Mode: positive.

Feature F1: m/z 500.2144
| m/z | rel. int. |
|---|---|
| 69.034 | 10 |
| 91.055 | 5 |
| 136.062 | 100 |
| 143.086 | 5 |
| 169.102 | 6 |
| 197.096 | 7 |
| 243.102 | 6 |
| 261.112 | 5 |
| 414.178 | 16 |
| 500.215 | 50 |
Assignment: Small ions: 169.102 C13H13+, 136.062 C5H6N5+. Commonly read as 136.062 (protonated adenine), though other structures fit. Formula candidates: C24H30N5O7+ (score 0.13, explains 90%). Collision energy 27.5.

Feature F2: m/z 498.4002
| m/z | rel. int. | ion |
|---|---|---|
| 57.071 | 37 | C4H9+ |
| 71.086 | 22 | C5H11+ |
| 73.066 | 7 | C4H9O+ |
| 85.102 | 19 | C6H13+ |
| 89.060 | 100 | C4H9O2+ |
| 133.086 | 45 | C6H13O3+ |
| 177.112 | 14 | C8H17O4+ |
| 243.232 | 8 | C15H31O2+ |
| 327.201 | 11 | C14H31O8+ |
| 481.373 | 10 |  |
Assignment: Tentatively CCCCCCCCCCCOCCOCCOCCOCCOCCOCCOCCO or a related isomer (C25H52O8, [M+NH4]+). (p = 0.52). Collision energy 27.5.
Chance of each structure for C25H52O8 [M+NH4]+: CCCCCCCCCCOCC(C)OCCOCCOCCOCCOCCOCCO, p=30%; CCCCCCCCCCCOCCOCCOCCOCCOCCOCCOCCO, p=12%; none of these, p=58%

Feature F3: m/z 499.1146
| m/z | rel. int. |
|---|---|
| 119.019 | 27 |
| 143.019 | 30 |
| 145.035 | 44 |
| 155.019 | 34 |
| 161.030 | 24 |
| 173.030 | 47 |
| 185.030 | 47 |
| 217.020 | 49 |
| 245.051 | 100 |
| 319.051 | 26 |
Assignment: Losses from the precursor: C6H12O6 to 319.051. Collision energy 27.5.

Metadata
Organism listed for the study: Helianthus annuus
MS platform: Q Exactive
Project: Reference metabolome of Helianthus annuus, several tissues, redundant spectra removed
